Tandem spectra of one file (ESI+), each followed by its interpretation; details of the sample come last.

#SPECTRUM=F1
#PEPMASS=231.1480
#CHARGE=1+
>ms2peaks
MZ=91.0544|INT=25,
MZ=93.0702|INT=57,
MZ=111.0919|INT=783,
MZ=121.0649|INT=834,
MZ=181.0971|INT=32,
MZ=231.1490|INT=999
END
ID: Fragments with one fitting formula: 121.0649 C8H9O+, 111.0919 C6H11N2+, 93.0702 C7H9+. RT 2.2 min.

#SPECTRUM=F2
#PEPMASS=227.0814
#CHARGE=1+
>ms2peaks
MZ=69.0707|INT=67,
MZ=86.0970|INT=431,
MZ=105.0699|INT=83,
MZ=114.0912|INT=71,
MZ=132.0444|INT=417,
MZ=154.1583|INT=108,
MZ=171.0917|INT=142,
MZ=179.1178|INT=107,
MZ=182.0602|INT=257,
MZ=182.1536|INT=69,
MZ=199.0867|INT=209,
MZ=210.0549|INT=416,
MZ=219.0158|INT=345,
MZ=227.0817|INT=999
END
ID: Composition C13H11N2O2+; not identified further. RT 2.9 min.
Fragment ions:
- 132.0444: C8H6NO+
- 171.0917: C11H11N2+
- 182.0602: C12H8NO+
- 199.0867: C12H11N2O+
- 210.0549: C13H8NO2+
- 227.0817: precursor

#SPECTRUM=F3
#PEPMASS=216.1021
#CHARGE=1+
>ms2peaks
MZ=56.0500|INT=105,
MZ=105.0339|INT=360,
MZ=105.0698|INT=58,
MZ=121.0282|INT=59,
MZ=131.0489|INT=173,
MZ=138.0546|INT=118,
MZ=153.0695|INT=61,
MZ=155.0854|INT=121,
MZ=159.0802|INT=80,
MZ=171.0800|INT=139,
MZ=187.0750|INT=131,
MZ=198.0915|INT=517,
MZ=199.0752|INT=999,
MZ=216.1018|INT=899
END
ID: C13H14NO2+; most likely C13H13NO2 as [M+H]+. No structure assigned. RT 3.0 min.
Fragment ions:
- 56.0500: C3H6N+
- 105.0339: C7H5O+
- 105.0698: C8H9+
- 121.0282: C7H5O2+
- 131.0489: C9H7O+
- 138.0546: C7H8NO2+
- 153.0695: C12H9+
- 155.0854: C12H11+
- 159.0802: C11H11O+
- 171.0800: C12H11O+
- 187.0750: C12H11O2+
- 198.0915: C13H12NO+
- 199.0752: C13H11O2+
- 216.1018: precursor

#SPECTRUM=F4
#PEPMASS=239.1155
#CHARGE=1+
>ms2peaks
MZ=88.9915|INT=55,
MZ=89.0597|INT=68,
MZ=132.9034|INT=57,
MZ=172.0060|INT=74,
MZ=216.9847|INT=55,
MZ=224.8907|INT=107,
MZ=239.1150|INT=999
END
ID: Composition C13H16N2NaO+; not identified further. This ion alone may not settle the call. RT 3.4 min.

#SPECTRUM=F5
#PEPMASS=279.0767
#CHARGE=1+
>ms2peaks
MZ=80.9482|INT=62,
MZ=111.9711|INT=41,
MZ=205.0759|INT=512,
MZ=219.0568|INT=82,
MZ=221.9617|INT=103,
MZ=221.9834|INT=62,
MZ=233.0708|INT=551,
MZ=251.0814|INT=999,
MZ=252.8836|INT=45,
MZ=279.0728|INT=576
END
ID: Precursor loses CO to 251.0814, CH2O2 to 233.0708, C2H2O3 to 205.0759. Formula candidates: C16H11N2O3+ 0.85. Top candidate: [M+H]+ of C16H10N2O3. Assuming C16H11N2O3+: main product ions: 251.0814 C15H11N2O2+, 233.0708 C15H9N2O+, 205.0759 C14H9N2+. RT 4.2 min.

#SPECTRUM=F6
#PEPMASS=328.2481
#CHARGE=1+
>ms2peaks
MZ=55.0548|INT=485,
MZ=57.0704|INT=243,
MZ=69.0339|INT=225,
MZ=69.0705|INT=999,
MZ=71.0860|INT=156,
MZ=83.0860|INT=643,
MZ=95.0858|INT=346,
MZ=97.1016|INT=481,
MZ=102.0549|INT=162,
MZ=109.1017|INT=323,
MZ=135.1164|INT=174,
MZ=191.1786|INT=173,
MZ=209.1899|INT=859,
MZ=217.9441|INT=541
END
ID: C18H34NO4+; most likely C18H33NO4 as [M+H]+. No structure assigned. RT 5.6 min.
Fragment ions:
- 55.0548: C4H7+
- 57.0704: C4H9+
- 69.0339: C4H5O+
- 69.0705: C5H9+
- 71.0860: C5H11+
- 83.0860: C6H11+
- 95.0858: C7H11+
- 97.1016: C7H13+
- 102.0549: C4H8NO2+
- 109.1017: C8H13+
- 135.1164: C10H15+
- 191.1786: C14H23+
- 209.1899: C14H25O+

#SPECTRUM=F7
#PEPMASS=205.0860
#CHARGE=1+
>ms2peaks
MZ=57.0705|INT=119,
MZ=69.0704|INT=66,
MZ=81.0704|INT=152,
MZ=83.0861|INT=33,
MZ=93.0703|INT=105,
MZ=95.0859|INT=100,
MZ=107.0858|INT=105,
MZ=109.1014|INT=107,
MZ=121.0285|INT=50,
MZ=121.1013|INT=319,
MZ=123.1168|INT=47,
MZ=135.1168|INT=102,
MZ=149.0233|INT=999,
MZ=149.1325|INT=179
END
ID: Tentatively Monobutyl phthalate, CCCCOC(=O)c1ccccc1C(=O)O (C12H14O4, [M+H-H2O]+). Likely class: Benzene and substituted derivatives. RT 5.8 min.
Structure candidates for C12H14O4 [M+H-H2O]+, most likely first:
- 56% Monobutyl phthalate, CCCCOC(=O)c1ccccc1C(=O)O
- 44% something else
Fragment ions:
- 57.0705: C4H9+
- 69.0704: C5H9+
- 81.0704: C6H9+
- 93.0703: C7H9+
- 107.0858: C8H11+
- 121.0285: C7H5O2+
- 121.1013: C9H13+
- 149.0233: C8H5O3+

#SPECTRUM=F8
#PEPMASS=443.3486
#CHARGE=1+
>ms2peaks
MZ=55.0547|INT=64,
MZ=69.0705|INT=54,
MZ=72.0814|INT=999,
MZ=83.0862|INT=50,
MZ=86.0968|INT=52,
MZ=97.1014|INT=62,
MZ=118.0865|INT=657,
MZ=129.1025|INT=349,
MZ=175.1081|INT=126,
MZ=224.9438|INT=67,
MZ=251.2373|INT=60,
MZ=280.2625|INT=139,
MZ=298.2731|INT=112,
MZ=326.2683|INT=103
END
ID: Fragments with one fitting formula: 129.1025 C6H13N2O+, 118.0865 C5H12NO2+, 97.1014 C7H13+, 86.0968 C5H12N+, 55.0547 C4H7+. RT 5.9 min.

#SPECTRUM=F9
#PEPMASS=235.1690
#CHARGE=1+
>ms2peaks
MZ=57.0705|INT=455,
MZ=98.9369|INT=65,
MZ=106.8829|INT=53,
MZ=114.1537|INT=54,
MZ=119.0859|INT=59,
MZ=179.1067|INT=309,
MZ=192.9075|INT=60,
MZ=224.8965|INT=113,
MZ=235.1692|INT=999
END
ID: Tentatively 3,5-Ditert-butyl-4-hydroxybenzaldehyde, CC(C)(C)c1cc(C=O)cc(C(C)(C)C)c1O (C15H22O2, [M+H]+). RT 9.0 min.
Structure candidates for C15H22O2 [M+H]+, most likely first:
- 61% 3,5-Ditert-butyl-4-hydroxybenzaldehyde, CC(C)(C)c1cc(C=O)cc(C(C)(C)C)c1O
- 17% 3,5-Di-tert-butylsalicylaldehyde, CC(C)(C)c1cc(C=O)c(O)c(C(C)(C)C)c1
- 22% something else
Fragment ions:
- 57.0705: C4H9+
- 119.0859: C9H11+
- 179.1067: C11H15O2+
- 235.1692: precursor

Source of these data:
Sample origin: Bacillus subtilis
Mass spectrometer: Q Exactive HF
Preparation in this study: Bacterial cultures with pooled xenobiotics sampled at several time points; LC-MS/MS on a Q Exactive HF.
Method: Q Exactive HF
Time: time point 8
Treatment: control (no xenobiotics)
Project: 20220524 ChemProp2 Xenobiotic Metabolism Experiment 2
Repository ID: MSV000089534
